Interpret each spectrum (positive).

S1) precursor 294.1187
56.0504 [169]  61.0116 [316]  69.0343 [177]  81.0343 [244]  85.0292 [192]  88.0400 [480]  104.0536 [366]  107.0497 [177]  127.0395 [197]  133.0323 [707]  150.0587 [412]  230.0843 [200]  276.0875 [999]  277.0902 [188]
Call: Tentative composition C11H20NO8+. The call may need more than this one scan. Elutes at 1.0 min.

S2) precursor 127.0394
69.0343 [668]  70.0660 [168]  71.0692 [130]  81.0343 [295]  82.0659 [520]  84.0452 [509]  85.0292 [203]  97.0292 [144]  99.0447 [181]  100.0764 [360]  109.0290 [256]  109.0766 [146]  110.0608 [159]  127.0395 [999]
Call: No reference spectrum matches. No confident formula. Losses from the precursor: H2O to 109.0290, CO to 99.0447, C2H2O to 85.0292, CH2O2 to 81.0343. Small ions: 109.0290 C6H5O2+, 99.0447 C5H7O2+, 97.0292 C5H5O2+, 85.0292 C4H5O2+, 81.0343 C5H5O+, 69.0343 C4H5O+. Elutes at 1.0 min.

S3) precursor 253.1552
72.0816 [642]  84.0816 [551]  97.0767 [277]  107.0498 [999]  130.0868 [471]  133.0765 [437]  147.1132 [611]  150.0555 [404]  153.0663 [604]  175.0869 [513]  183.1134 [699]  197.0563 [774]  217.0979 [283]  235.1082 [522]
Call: Likely formula C13H20N2O3 ([M+H]+, ion C13H21N2O3+). Elutes at 1.0 min.
Annotated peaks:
  m/z 72.0816 C4H10N+
  m/z 84.0816 C5H10N+
  m/z 97.0767 C5H9N2+
  m/z 107.0498 C7H7O+
  m/z 130.0868 C6H12NO2+
  m/z 133.0765 C8H9N2+
  m/z 147.1132 C6H15N2O2+
  m/z 150.0555 C8H8NO2+
  m/z 153.0663 C7H9N2O2+
  m/z 175.0869 C10H11N2O+ (C3H10O2 lost)
  m/z 183.1134 C9H15N2O2+ (C4H6O lost)

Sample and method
Species: Cyrtopodium glutiniferum
Acquired on: Q Exactive Plus
Preparation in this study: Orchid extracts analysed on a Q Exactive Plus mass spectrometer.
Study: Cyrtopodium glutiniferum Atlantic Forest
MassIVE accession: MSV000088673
